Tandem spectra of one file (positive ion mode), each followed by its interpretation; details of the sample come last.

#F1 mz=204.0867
peak 60.045 100 "C2H6NO+";
peak 72.938 11;
peak 73.891 5;
peak 84.045 12 "C4H6NO+";
peak 96.045 7 "C5H6NO+";
peak 97.029 10 "C5H5O2+";
peak 101.964 10;
peak 113.964 12;
peak 114.055 14 "C5H8NO2+ (C3H6O3 lost)";
peak 118.086 27 "C5H12NO2+ (C3H2O3 lost)";
peak 126.055 10 "C6H8NO2+ (C2H6O3 lost)";
peak 129.959 20;
peak 131.975 9;
peak 147.969 34;
peak 162.992 7;
peak 181.003 9;
peak 204.086 27 "C8H14NO5+ precursor"
-> Likely formula C8H15NO6 ([M+H-H2O]+, ion C8H14NO5+). Class: Organooxygen compounds. A better scan would help confirm this. RT 13 s.
Chance of each structure: N-acetylglucosamine, CC(=O)NC1C(O)OC(CO)C(O)C1O as [M+H-H2O]+: 0.30; CC(=O)NC1C(O)C(O)OC(CO)C1O as [M+H-H2O]+: 0.09; CC1=NC2C(O1)OC(CO)C(O)C2O as [M+H]+: 0.06; CC(=O)NC1C(O)C2COC(O2)C1O as [M+H]+: 0.05; N-Acetyl-glucopyranosylamine, CC(=O)NC1OC(CO)C(O)C(O)C1O as [M+H-H2O]+: 0.05; none of these: 0.45

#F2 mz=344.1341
peak 69.034 9 "C4H5O+";
peak 85.029 13 "C4H5O2+";
peak 97.029 10 "C5H5O2+";
peak 103.039 10 "C4H7O3+";
peak 107.049 9 "C7H7O+";
peak 123.044 15 "C7H7O2+";
peak 127.039 6 "C6H7O3+";
peak 132.004 5;
peak 136.076 27 "C8H10NO+";
peak 138.055 6 "C7H8NO2+";
peak 144.064 7;
peak 145.049 6 "C6H9O4+";
peak 147.044 12 "C9H7O2+";
peak 148.076 20 "C9H10NO+";
peak 158.941 5;
peak 160.076 7 "C10H10NO+";
peak 165.055 26 "C9H9O3+";
peak 165.076 9 "C6H13O5+";
peak 182.081 24 "C9H12NO3+";
peak 194.081 7 "C10H12NO3+";
peak 260.091 5 "C14H14NO4+ (CH8O4 lost)";
peak 280.117 33 "C14H18NO5+ (CH2O2 + H2O lost)";
peak 308.113 31 "C15H18NO6+ (2 H2O lost)";
peak 326.123 100 "C15H20NO7+ (H2O lost)";
peak 344.133 19 "C15H22NO8+ precursor"
-> Likely N-Fructosyl tyrosine, O=C(O)C(Cc1ccc(O)cc1)NCC1(O)OC(CO)C(O)C1O or a close isomer (C15H21NO8, [M+H]+). RT 24 s.
Chance of each structure for C15H21NO8 [M+H]+: N-(1-deoxy-fructopyranos-1-yl)-tyrosine betaine, O=C(O)C(Cc1ccc(O)cc1)NCC1(O)OCC(O)C(O)C1O: 0.18; N-Fructosyl tyrosine, O=C(O)C(Cc1ccc(O)cc1)NCC1(O)OC(CO)C(O)C1O: 0.17; O=C(O)C(Cc1ccc(O)cc1)NCC(=O)C(O)C(O)C(O)CO: 0.03; none of these: 0.62

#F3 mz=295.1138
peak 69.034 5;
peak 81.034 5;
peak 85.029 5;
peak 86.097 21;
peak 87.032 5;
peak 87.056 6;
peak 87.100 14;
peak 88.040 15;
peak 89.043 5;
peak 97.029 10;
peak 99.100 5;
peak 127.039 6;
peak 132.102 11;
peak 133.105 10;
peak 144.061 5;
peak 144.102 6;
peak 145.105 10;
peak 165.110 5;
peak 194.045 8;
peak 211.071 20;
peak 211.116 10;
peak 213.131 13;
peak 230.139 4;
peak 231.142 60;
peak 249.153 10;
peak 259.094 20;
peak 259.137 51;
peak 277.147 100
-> Likely formula C10H18N2O8 ([M+H]+, ion C10H19N2O8+). Some main peaks are unassigned, so the spectrum may be mixed. RT 25 s.

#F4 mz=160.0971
peak 56.943 11;
peak 70.066 4 "C4H8N+ (C3H6O3 lost)";
peak 72.938 18;
peak 79.055 14 "C6H7+ (CH7NO3 lost)";
peak 90.948 13;
peak 98.061 27 "C5H8NO+ (C2H6O2 lost)";
peak 107.050 6 "C7H7O+ (2 H2O + NH3 lost)";
peak 113.964 63;
peak 116.048 5;
peak 116.071 10 "C5H10NO2+ (C2H4O lost)";
peak 125.060 55 "C7H9O2+ (H2O + NH3 lost)";
peak 131.974 58;
peak 142.086 100 "C7H12NO2+ (H2O lost)";
peak 160.097 65 "C7H14NO3+ precursor"
-> Ion formula probably C7H14NO3+. RT 29 s.

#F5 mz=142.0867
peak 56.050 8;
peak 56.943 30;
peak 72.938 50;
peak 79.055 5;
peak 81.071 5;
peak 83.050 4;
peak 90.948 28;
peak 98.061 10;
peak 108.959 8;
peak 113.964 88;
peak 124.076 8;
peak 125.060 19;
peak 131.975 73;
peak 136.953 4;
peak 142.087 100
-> Composition C7H12NO2+; not identified further. Some main peaks are unassigned, so the spectrum may be mixed. RT 30 s.

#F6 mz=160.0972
peak 56.943 9;
peak 72.938 17;
peak 79.055 14 "C6H7+ (CH7NO3 lost)";
peak 90.948 13;
peak 98.061 28 "C5H8NO+ (C2H6O2 lost)";
peak 100.113 5;
peak 105.034 5;
peak 107.050 4 "C7H7O+ (2 H2O + NH3 lost)";
peak 113.964 56;
peak 116.071 11 "C5H10NO2+ (C2H4O lost)";
peak 125.060 57 "C7H9O2+ (H2O + NH3 lost)";
peak 131.975 64;
peak 142.087 100 "C7H12NO2+ (H2O lost)";
peak 160.097 76 "C7H14NO3+ precursor"
-> Ion formula probably C7H14NO3+. RT 38 s.

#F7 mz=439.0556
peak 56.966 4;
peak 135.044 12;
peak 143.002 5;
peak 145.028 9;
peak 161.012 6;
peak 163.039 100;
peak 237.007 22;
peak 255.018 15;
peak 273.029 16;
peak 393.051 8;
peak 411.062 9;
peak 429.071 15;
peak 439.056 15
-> Likely calcium adduct ion: CaC17H19O11+. RT 41 s.

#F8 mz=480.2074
peak 61.029 7 "C2H5O2+";
peak 69.034 8 "C4H5O+";
peak 71.050 23 "C4H7O+";
peak 81.034 4 "C5H5O+";
peak 85.029 100 "C4H5O2+";
peak 91.040 5 "C3H7O3+";
peak 97.029 18 "C5H5O2+";
peak 109.029 7 "C6H5O2+";
peak 121.065 42 "C8H9O+";
peak 127.039 26 "C6H7O3+";
peak 129.055 14 "C6H9O3+";
peak 145.050 28 "C6H9O4+";
peak 147.066 8 "C6H11O4+";
peak 163.039 31 "C9H7O3+";
peak 163.060 15 "C6H11O5+";
peak 163.075 7 "C10H11O2+";
peak 187.075 18 "C12H11O2+";
peak 205.086 11 "C12H13O3+";
peak 229.086 7 "C14H13O3+";
peak 237.007 7;
peak 247.097 7 "C14H15O4+";
peak 255.019 6;
peak 265.107 8;
peak 301.128 5 "C14H21O7+";
peak 325.113 4 "C12H21O10+";
peak 439.056 11
-> Tentatively OCC1OC(OCCc2ccc(OC3OC(CO)C(O)C(O)C3O)cc2)C(O)C(O)C1O or a related isomer (C20H30O12, [M+NH4]+). RT 42 s.

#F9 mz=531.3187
peak 112.113 4 "C7H14N+";
peak 123.044 15 "C7H7O2+";
peak 165.055 17 "C9H9O3+";
peak 222.113 100 "C12H16NO3+";
peak 293.186 54 "C16H25N2O3+";
peak 531.318 60 "C28H43N4O6+ precursor"
-> Likely Kukoamine A, O=C(CCc1ccc(O)c(O)c1)NCCCNCCCCNCCCNC(=O)CCc1ccc(O)c(O)c1 (C28H42N4O6, [M+H]+). Class: Phenols. RT 54 s.
Chance of each structure for C28H42N4O6 [M+H]+: Kukoamine A, O=C(CCc1ccc(O)c(O)c1)NCCCNCCCCNCCCNC(=O)CCc1ccc(O)c(O)c1: 0.82; Kukoamine B, NCCCN(CCCCNCCCNC(=O)CCc1ccc(O)c(O)c1)C(=O)CCc1ccc(O)c(O)c1: 0.14; none of these: 0.04

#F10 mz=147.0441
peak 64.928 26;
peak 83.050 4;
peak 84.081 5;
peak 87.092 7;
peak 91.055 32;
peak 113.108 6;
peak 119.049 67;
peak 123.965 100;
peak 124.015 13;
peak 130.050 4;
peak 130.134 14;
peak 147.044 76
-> Composition C9H7O2+; not identified further. RT 83 s.

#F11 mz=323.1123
peak 69.034 8 "C4H5O+";
peak 83.050 8 "C5H7O+";
peak 117.034 7 "C8H5O+";
peak 145.029 47 "C9H5O2+";
peak 177.055 100 "C10H9O3+";
peak 323.112 12 "C16H19O7+ precursor"
-> Tentatively COc1cc(C=CC(=O)OC2C(C)OC(O)C(O)C2O)ccc1O or a related isomer (C16H20O8, [M+H-H2O]+). RT 103 s.
Chance of each structure for C16H20O8 [M+H-H2O]+: COc1cc(C=CC(=O)OC2C(C)OC(O)C(O)C2O)ccc1O: 0.40; COc1cc(C=CC(=O)OC2C(O)C(C)OC(O)C2O)ccc1O: 0.06; COc1cc(C=CC(=O)OC2C(O)OC(C)C(O)C2O)ccc1O: 0.06; none of these: 0.48

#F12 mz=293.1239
peak 69.034 9 "C4H5O+";
peak 71.050 17 "C4H7O+";
peak 75.045 6 "C3H7O2+";
peak 83.050 16 "C5H7O+";
peak 85.029 41 "C4H5O2+";
peak 111.044 16 "C6H7O2+";
peak 119.049 11 "C8H7O+";
peak 129.055 13 "C6H9O3+";
peak 147.044 100 "C9H7O2+";
peak 147.065 5 "C6H11O4+";
peak 153.055 8 "C8H9O3+";
peak 239.091 5 "C12H15O5+ (3 H2O lost)"
-> Ion formula probably C12H21O8+. A better scan would help confirm this. RT 104 s.
Chance of each structure for C12H22O9 [M+H-H2O]+: alpha-Rha-(1->2)-Rha, CC1OC(OC2C(O)OC(C)C(O)C2O)C(O)C(O)C1O: 0.14; none of these: 0.86

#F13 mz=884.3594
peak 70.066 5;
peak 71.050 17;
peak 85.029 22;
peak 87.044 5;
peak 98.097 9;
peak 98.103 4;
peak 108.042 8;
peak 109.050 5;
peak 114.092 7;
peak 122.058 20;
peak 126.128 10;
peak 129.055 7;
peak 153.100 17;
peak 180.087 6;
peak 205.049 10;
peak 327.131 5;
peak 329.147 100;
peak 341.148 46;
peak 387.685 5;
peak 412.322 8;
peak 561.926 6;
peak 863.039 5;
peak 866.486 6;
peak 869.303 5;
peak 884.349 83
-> By mass alone: 129.055 C6H9O3+, 126.128 C8H16N+, 114.092 C6H12NO+, 98.097 C6H12N+, 85.029 C4H5O2+, 71.050 C4H7O+. RT 116 s.

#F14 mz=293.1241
peak 55.055 4 "C4H7+";
peak 57.034 8 "C3H5O+";
peak 69.034 8 "C4H5O+";
peak 71.013 4 "C3H3O2+";
peak 71.050 40 "C4H7O+";
peak 73.029 5 "C3H5O2+";
peak 75.044 9 "C3H7O2+";
peak 83.050 27 "C5H7O+";
peak 85.029 100 "C4H5O2+";
peak 95.049 6 "C6H7O+";
peak 99.044 5 "C5H7O2+";
peak 101.060 4 "C5H9O2+";
peak 109.029 4 "C6H5O2+";
peak 111.044 24 "C6H7O2+";
peak 113.060 7 "C6H9O2+";
peak 119.049 4 "C8H7O+";
peak 129.054 34 "C6H9O3+";
peak 147.044 43 "C9H7O2+";
peak 147.065 7 "C6H11O4+";
peak 153.054 16 "C8H9O3+";
peak 171.064 10;
peak 201.074 5;
peak 239.091 11 "C12H15O5+ (3 H2O lost)";
peak 257.100 5;
peak 275.111 8;
peak 275.200 8
-> Ion formula probably C12H21O8+. A better scan would help confirm this. RT 123 s.

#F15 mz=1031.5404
peak 73.029 6 "C3H5O2+";
peak 81.070 21 "C6H9+";
peak 83.050 11 "C5H7O+";
peak 85.029 100 "C4H5O2+";
peak 95.086 6 "C7H11+";
peak 109.065 7 "C7H9O+";
peak 109.101 20 "C8H13+";
peak 111.045 7 "C6H7O2+";
peak 115.075 6 "C6H11O2+";
peak 121.101 7 "C9H13+";
peak 123.117 9 "C9H15+";
peak 125.096 12 "C8H13O+";
peak 127.039 8 "C6H7O3+";
peak 127.112 12 "C8H15O+";
peak 129.055 39 "C6H9O3+";
peak 133.101 6 "C10H13+";
peak 147.065 6 "C6H11O4+";
peak 147.117 9 "C11H15+";
peak 157.101 17 "C12H13+";
peak 213.164 28 "C16H21+";
peak 253.195 20 "C19H25+";
peak 271.206 14 "C19H27O+";
peak 379.299 6 "C27H39O+";
peak 397.311 9 "C27H41O2+";
peak 415.322 31 "C27H43O3+";
peak 869.488 94 "C45H73O16+";
peak 941.579 6;
peak 1031.539 27 "C51H83O21+ precursor"
-> Composition C51H83O21+; not identified further. Class: Steroids and steroid derivatives. A better scan would help confirm this. RT 138 s.
Chance of each structure: Protodioscin, CC(CCC1(O)OC2CC3C4CC=C5CC(OC6OC(CO)C(OC7OC(C)C(O)C(O)C7O)C(O)C6OC6OC(C)C(O)C(O)C6O)CCC5(C)C4CCC3(C)C2C1C)COC1OC(CO)C(O)C(O)C1O as [M+H-H2O]+: 0.26; Pseudoprotodioscin, CC1=C(CCC(C)COC2OC(CO)C(O)C(O)C2O)OC2CC3C4CC=C5CC(OC6OC(CO)C(OC7OC(C)C(O)C(O)C7O)C(O)C6OC6OC(C)C(O)C(O)C6O)CCC5(C)C4CCC3(C)C12 as [M+H]+: 0.06; CC(CCC1(O)OC2CC3C4CC=C5CC(OC6OC(CO)C(O)C(OC7OC(C)C(O)C(O)C7O)C6OC6OC(C)C(O)C(O)C6O)CCC5(C)C4CCC3(C)C2C1C)COC1OC(CO)C(O)C(O)C1O as [M+H-H2O]+: 0.03; none of these: 0.65

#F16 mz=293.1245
peak 57.034 11 "C3H5O+";
peak 69.034 12 "C4H5O+";
peak 71.013 5 "C3H3O2+";
peak 71.050 37 "C4H7O+";
peak 75.045 10 "C3H7O2+";
peak 81.071 6 "C6H9+";
peak 83.050 26 "C5H7O+";
peak 85.029 100 "C4H5O2+";
peak 95.050 7 "C6H7O+";
peak 95.086 5 "C7H11+";
peak 99.044 6 "C5H7O2+";
peak 101.060 9 "C5H9O2+";
peak 109.028 5 "C6H5O2+";
peak 111.044 26 "C6H7O2+";
peak 113.060 6 "C6H9O2+";
peak 121.065 6 "C8H9O+";
peak 121.101 7 "C9H13+";
peak 123.044 7 "C7H7O2+";
peak 129.054 29 "C6H9O3+";
peak 147.044 21 "C9H7O2+";
peak 147.065 9 "C6H11O4+";
peak 153.055 16 "C8H9O3+";
peak 157.049 4;
peak 171.066 10 "C8H11O4+";
peak 239.091 8 "C12H15O5+ (3 H2O lost)";
peak 257.102 5 "C12H17O6+ (2 H2O lost)";
peak 275.112 5;
peak 275.200 15
-> Ion formula probably C12H21O8+. A better scan would help confirm this. RT 138 s.
Chance of each structure for C12H22O9 [M+H-H2O]+: alpha-Rha-(1->2)-Rha, CC1OC(OC2C(O)OC(C)C(O)C2O)C(O)C(O)C1O: 0.16; CC1OC(OC2C(C)OC(O)C(O)C2O)C(O)C(O)C1O: 0.03; none of these: 0.81

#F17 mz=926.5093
peak 71.050 46 "C4H7O+";
peak 75.045 7 "C3H7O2+";
peak 85.029 100 "C4H5O2+";
peak 91.040 6 "C3H7O3+";
peak 97.029 6 "C5H5O2+";
peak 107.086 7 "C8H11+";
peak 109.101 16 "C8H13+";
peak 112.112 7 "C7H14N+";
peak 114.092 85 "C6H12NO+";
peak 121.101 11 "C9H13+";
peak 126.128 5 "C8H16N+";
peak 129.055 28 "C6H9O3+";
peak 133.101 7 "C10H13+";
peak 143.086 6 "C11H11+";
peak 145.050 6 "C6H9O4+";
peak 145.101 14 "C11H13+";
peak 147.065 10 "C6H11O4+";
peak 147.117 17 "C11H15+";
peak 157.101 22 "C12H13+";
peak 159.117 11 "C12H15+";
peak 163.112 5 "C11H15O+";
peak 171.117 8 "C13H15+";
peak 186.149 14 "C10H20NO2+";
peak 197.132 8 "C15H17+";
peak 253.194 82 "C19H25+";
peak 271.205 71 "C19H27O+";
peak 438.335 16;
peak 456.346 95
-> Ion formula probably C47H76NO17+. RT 142 s.
Chance of each structure for C47H75NO17 [M+H]+: CC(=O)N1CC(C)CCC12OC1CC3C4CC=C5CC(OC6OC(CO)C(O)C(OC7OC(CO)C(O)C(O)C7O)C6OC6OC(C)C(O)C(O)C6O)CCC5(C)C4CCC3(C)C1C2C (in silico): 0.11; CC(=O)OCC1OC(OC2C(CO)OC(OC3CCC4(C)C(=CCC5C4CCC4(C)C5CC5OC6(CCC(C)CN6)C(C)C54)C3)C(OC3OC(C)C(O)C(O)C3O)C2O)C(O)C(O)C1O: 0.03; none of these: 0.86

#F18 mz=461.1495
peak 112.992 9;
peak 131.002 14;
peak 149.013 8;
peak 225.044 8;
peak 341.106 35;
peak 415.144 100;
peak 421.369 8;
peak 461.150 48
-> Mass differences fit CH2O2 to 415.144. Formula candidates: C21H25N4O6S+ (score 0.44, explains 91%). RT 150 s.

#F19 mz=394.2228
peak 94.093 4;
peak 135.081 88 "C9H11O+";
peak 162.151 4;
peak 209.117 100 "C12H17O3+";
peak 247.763 4;
peak 394.228 6 "C21H32NO6+ precursor"
-> Likely Bisphenol A bis(2,3-dihydroxypropyl) ether, CC(C)(c1ccc(OCC(O)CO)cc1)c1ccc(OCC(O)CO)cc1 (C21H28O6, [M+NH4]+). RT 157 s.
Chance of each structure for C21H28O6 [M+NH4]+: Bisphenol A bis(2,3-dihydroxypropyl) ether, CC(C)(c1ccc(OCC(O)CO)cc1)c1ccc(OCC(O)CO)cc1: 0.89; none of these: 0.11

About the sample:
Organism: Solanum tuberosum
MS platform: Orbitrap
Extract: methanol with 1% acetic acid
Material: tuber skin (periderm)
